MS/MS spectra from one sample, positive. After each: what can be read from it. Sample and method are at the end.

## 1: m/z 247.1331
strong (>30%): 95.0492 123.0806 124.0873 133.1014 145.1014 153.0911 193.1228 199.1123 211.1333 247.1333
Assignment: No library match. Formula: undetermined. Low-mass fragments fit 145.1014 C11H13+, 133.1014 C10H13+, 124.0873 C6H10N3+, 123.0806 C8H11O+, 95.0492 C6H7O+. Observed at 2.5 min.

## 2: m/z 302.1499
strong (>30%): 70.0654 [C4H8N+] 86.0965 [C5H12N+] 101.0598 [C5H9O2+] 112.0758 [C6H10NO+] 116.0707 [C5H10NO2+] 140.0709 [C7H10NO2+] 143.1181 [C7H15N2O+] 159.0917 [C10H11N2+] 266.1750 285.1233 [C16H17N2O3+]
Assignment: Tentatively trp-pro, NC(Cc1c[nH]c2ccccc12)C(=O)N1CCCC1C(=O)O or a related isomer (C16H19N3O3, [M+H]+). Class: Carboxylic acids and derivatives. Observed at 2.5 min.
Candidates for C16H19N3O3 [M+H]+, with the chance of each: trp-pro, NC(Cc1c[nH]c2ccccc12)C(=O)N1CCCC1C(=O)O (68%); none of these (32%)

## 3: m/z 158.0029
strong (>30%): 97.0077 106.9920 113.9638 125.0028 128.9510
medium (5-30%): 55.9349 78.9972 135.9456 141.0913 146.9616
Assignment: Reads as iron adduct ion (FeC5H10O2+). This scan alone may not settle the call. Observed at 2.5 min.

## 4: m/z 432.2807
strong (>30%): 89.0597 [C4H9O2+ (piece *CCOCCO)] 133.0862 [C6H13O3+ (piece *CCOCCOCCO)]
medium (5-30%): 87.0441 [C4H7O2+] 177.1123 [C8H17O4+ (piece *CCOCCOCCOCCO)] 415.2537 [C18H39O10+]
weak (<5%): 85.0285 86.0965 90.0631 131.0706 134.0895
Assignment: [M+NH4]+ of C18H38O10, probably Nonaethylene glycol, OCCOCCOCCOCCOCCOCCOCCOCCOCCO. Class: Organooxygen compounds. Observed at 2.5 min.
Candidates for C18H38O10 [M+NH4]+, with the chance of each: Nonaethylene glycol, OCCOCCOCCOCCOCCOCCOCCOCCOCCO (87%); none of these (13%)

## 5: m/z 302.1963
strong (>30%): 112.0758 [C6H10NO+] 140.0709 [C7H10NO2+] 302.1962 [C15H28NO5+ precursor]
medium (5-30%): 86.0965 [C5H12N+] 100.0757 [C5H10NO+] 101.0598 [C5H9O2+] 143.1181 159.0917 184.1336 [C10H18NO2+] 266.1750 [C15H24NO3+]
Assignment: Ion C15H28NO5+, likely [M+H]+ of C15H27NO5; structure open. Observed at 2.5 min.

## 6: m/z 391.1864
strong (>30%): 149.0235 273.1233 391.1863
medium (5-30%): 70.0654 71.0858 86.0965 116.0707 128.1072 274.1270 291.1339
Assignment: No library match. Formula candidates: C20H27N2O6+, score 0.68. Assuming C20H27N2O6+: assigned ions: 291.1339 C15H19N2O4+, 273.1233 C15H17N2O3+, 149.0235 C8H5O3+, 128.1072 C7H14NO+, 116.0707 C5H10NO2+, 86.0965 C5H12N+, 71.0858 C5H11+, 70.0654 C4H8N+. Observed at 2.5 min.

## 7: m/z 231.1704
strong (>30%): 72.0810 [C4H10N+] 86.0965 [C5H12N+]
medium (5-30%): 55.0547 [C4H7+] 87.0998 112.0758 [C6H10NO+] 179.1068 196.1337 [C11H18NO2+] 214.1439 [C11H20NO3+] 214.1804 231.1700 [C11H23N2O3+ precursor]
Assignment: Ion C11H23N2O3+, likely [M+H]+ of C11H22N2O3; structure open. Class: Carboxylic acids and derivatives. Observed at 2.5 min.
Candidates for C11H22N2O3 [M+H]+, with the chance of each: Valylleucine, CC(C)CC(NC(=O)C(N)C(C)C)C(=O)O (12%); ValylIsoleucine, CCC(C)C(NC(=O)C(N)C(C)C)C(=O)O (7%); none of these (81%)

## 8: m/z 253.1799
strong (>30%): 81.0700 [C6H9+] 95.0855 [C7H11+] 107.0856 [C8H11+] 109.1013 [C8H13+] 176.0708 202.0504 223.1693 [C14H23O2+] 235.1693 [C15H23O2+] 236.0376 236.0918
Assignment: Ion C15H25O3+, likely [M+H]+ of C15H24O3; structure open. Observed at 2.5 min.
Candidates for C15H24O3 [M+H]+, with the chance of each: 7-methylidene-10-oxo-4-propan-2-ylundec-5-enoic acid, C=C(C=CC(CCC(=O)O)C(C)C)CCC(C)=O (16%); none of these (84%)

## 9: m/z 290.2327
strong (>30%): 72.0810 84.0809 86.0964 98.0602 99.0441 [C5H7O2+] 127.0755 [C7H11O2+] 130.0655 133.1014 [C10H13+] 169.0860 209.1537 [C13H21O2+]
Assignment: Tentative composition C15H32NO4+. Observed at 2.5 min.

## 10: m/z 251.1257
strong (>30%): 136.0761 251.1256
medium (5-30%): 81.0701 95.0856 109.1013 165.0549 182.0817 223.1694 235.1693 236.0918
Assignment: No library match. Formula: undetermined. Low-mass fragments fit 109.1013 C8H13+, 95.0856 C7H11+, 81.0701 C6H9+. Observed at 2.5 min.

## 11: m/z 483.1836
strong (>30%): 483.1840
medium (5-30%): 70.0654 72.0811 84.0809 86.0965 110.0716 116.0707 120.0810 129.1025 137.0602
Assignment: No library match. Formula candidates: C19H27N6O9+, score 0.14. Low-mass fragments fit 137.0602 C8H9O2+, 129.1025 C6H13N2O+, 120.0810 C8H10N+, 116.0707 C5H10NO2+, 110.0716 C5H8N3+, 86.0965 C5H12N+, 84.0809 C5H10N+, 72.0811 C4H10N+, 70.0654 C4H8N+. Observed at 2.6 min.

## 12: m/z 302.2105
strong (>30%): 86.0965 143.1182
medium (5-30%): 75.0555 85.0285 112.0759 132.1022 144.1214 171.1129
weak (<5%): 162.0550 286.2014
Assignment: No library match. Formula: undetermined. Low-mass fragments fit 132.1022 C6H14NO2+, 112.0759 C6H10NO+, 86.0965 C5H12N+, 85.0285 C4H5O2+, 75.0555 C2H7N2O+. Observed at 2.6 min.

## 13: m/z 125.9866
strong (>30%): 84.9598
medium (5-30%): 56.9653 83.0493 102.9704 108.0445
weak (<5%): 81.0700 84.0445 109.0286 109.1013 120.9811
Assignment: Reads as calcium adduct ion (CaC3H4NO2+). Observed at 2.6 min.

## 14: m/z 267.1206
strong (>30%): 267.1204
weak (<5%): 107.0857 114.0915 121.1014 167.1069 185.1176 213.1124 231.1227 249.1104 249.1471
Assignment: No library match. Formula: undetermined. Precursor loses H2O to 249.1104. Low-mass fragments fit 121.1014 C9H13+, 114.0915 C6H12NO+, 107.0857 C8H11+. Observed at 2.6 min.

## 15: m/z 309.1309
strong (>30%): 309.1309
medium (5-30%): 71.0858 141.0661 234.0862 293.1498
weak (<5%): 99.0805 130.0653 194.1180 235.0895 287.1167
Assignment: Ion C14H22NaO6+, likely [M+Na]+ of C14H22O6; structure open. Observed at 2.6 min.

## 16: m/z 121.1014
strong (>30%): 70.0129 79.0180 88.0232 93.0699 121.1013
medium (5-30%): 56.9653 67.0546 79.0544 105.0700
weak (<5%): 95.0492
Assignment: The ion is C9H13+. This scan alone may not settle the call. Some main peaks are unassigned, so the spectrum may be mixed. Observed at 2.6 min.

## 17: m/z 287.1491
strong (>30%): 107.0493 [C7H7O+] 163.0754 167.0704 [C9H11O3+] 195.1020 [C11H15O3+] 213.1124 [C11H17O4+]
medium (5-30%): 128.0709 135.0807 [C9H11O+] 164.0788 168.0736 211.0968 [C11H15O4+]
Assignment: Ion C14H23O6+, likely [M+H]+ of C14H22O6; structure open. Observed at 2.6 min.
Candidates for C14H22O6 [M+H]+, with the chance of each: COc1cc(CCCO)cc(OC)c1OC(CO)CO (14%); none of these (86%)

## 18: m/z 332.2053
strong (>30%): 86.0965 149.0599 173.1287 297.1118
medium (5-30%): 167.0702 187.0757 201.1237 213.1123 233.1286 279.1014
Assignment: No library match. Formula: undetermined. Low-mass fragments fit 173.1287 C8H17N2O2+, 86.0965 C5H12N+. Observed at 2.6 min.

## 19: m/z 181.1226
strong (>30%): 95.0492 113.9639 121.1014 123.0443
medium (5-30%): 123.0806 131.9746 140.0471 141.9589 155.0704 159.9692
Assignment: Ion C11H17O2+, likely [M+H]+ of C11H16O2; structure open. Some main peaks are unassigned, so the spectrum may be mixed. Observed at 2.6 min.

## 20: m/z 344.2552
strong (>30%): 72.0811 [C4H10N+] 86.0965 [C5H12N+] 185.1652 [C10H21N2O+]
medium (5-30%): 87.0998 116.0709 [C5H10NO2+] 120.0811 [C8H10N+] 186.1687 199.1811 [C11H23N2O+] 213.1599 [C11H21N2O2+] 327.0859
Assignment: Tentatively Val-Leu-Ile, CCC(C)C(NC(=O)C(CC(C)C)NC(=O)C(N)C(C)C)C(=O)O or a related isomer (C17H33N3O4, [M+H]+). Class: Polypeptides. Observed at 2.6 min.
Candidates for C17H33N3O4 [M+H]+, with the chance of each: Val-Ile-Ile, CCC(C)C(NC(=O)C(NC(=O)C(N)C(C)C)C(C)CC)C(=O)O (6%); Val-Ile-Leu, CCC(C)C(NC(=O)C(N)C(C)C)C(=O)NC(CC(C)C)C(=O)O (4%); Val-Leu-Ile, CCC(C)C(NC(=O)C(CC(C)C)NC(=O)C(N)C(C)C)C(=O)O (3%); none of these (87%)

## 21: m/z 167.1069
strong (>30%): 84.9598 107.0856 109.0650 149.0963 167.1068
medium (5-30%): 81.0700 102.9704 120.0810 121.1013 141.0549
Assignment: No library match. Formula: undetermined. Precursor loses H2O to 149.0963, CH2O2 to 121.1013, C2H4O2 to 107.0856. Low-mass fragments fit 149.0963 C10H13O+, 121.1013 C9H13+, 120.0810 C8H10N+, 109.0650 C7H9O+, 107.0856 C8H11+, 81.0700 C6H9+. Observed at 2.6 min.

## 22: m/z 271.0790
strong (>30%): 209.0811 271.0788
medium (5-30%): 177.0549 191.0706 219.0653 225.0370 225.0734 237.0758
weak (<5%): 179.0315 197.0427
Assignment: Ion C10H16NaO7+, likely [M+Na]+ of C10H16O7; structure open. Observed at 2.7 min.

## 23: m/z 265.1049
strong (>30%): 72.0811 157.0496 [C7H9O4+] 185.0448 [C8H9O5+]
medium (5-30%): 133.0498 [C5H9O4+] 139.0029 157.0132 [C6H5O5+] 166.0865 203.0555 203.0918 [C9H15O5+] 265.1047 [C12H18NaO5+ precursor]
Assignment: Ion C12H18NaO5+, likely [M+Na]+ of C12H18O5; structure open. This scan alone may not settle the call. Observed at 2.7 min.

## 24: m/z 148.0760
strong (>30%): 148.0759 [C9H10NO+ precursor]
medium (5-30%): 84.0445 [C4H6NO+]
weak (<5%): 84.0809 93.0700 [C7H9+] 102.0550 105.0335 [C7H5O+] 105.0699 [C8H9+] 107.0857 130.0501 131.0857
Assignment: Tentative composition C9H10NO+. Possibly formed in the source. Observed at 2.7 min.

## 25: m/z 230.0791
strong (>30%): 230.0788 [C11H13NNaO3+ precursor]
medium (5-30%): 71.0494 [C4H7O+] 86.0965 99.0441 [C5H7O2+] 121.1013 [C9H13+] 133.1014 [C10H13+] 135.1171 149.0962 [C10H13O+] 157.0498 [C8H8NNaO+•] 194.1181
Assignment: Tentative composition C11H13NNaO3+. Another ion of the same compound would help confirm this. Observed at 2.7 min.

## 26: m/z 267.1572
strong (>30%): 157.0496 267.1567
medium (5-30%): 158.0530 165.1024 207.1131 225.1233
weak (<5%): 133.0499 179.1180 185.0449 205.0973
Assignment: Tentative composition C13H24NaO4+. This scan alone may not settle the call. Observed at 2.7 min.

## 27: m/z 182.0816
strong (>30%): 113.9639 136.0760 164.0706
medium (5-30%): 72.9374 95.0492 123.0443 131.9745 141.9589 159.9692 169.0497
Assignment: Ion C9H12NO3+, likely [M+H]+ of C9H11NO3; structure open. Some main peaks are unassigned, so the spectrum may be mixed. Observed at 2.7 min.

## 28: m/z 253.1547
strong (>30%): 99.0440 [C5H7O2+] 148.0759 [C9H10NO+] 194.0276 208.0973 [C11H14NO3+]
medium (5-30%): 95.0856 [C7H11+] 109.0650 [C7H9O+] 137.0965 [C9H13O+] 192.1019 [C11H14NO2+] 236.1280 [C13H18NO3+] 237.1490
Assignment: Tentative composition C13H21N2O3+. This scan alone may not settle the call. Observed at 2.7 min.

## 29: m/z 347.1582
strong (>30%): 347.1578 [C16H24N2NaO5+ precursor]
medium (5-30%): 70.0654 [C4H8N+] 84.0808 [C5H10N+] 86.0964 [C5H12N+] 180.1023 [C10H14NO2+] 204.0634 [C9H11NNaO3+] 209.1175 [C12H17O3+] 222.0736 [C9H13NNaO4+] 265.0858 311.0908
Assignment: Tentative composition C16H24N2NaO5+. Another ion of the same compound would help confirm this. Observed at 2.7 min.

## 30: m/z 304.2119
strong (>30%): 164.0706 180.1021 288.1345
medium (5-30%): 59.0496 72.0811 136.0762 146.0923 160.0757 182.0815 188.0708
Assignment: Tentative composition C15H30NO5+. This scan alone may not settle the call. Some main peaks are unassigned, so the spectrum may be mixed. Observed at 2.7 min.

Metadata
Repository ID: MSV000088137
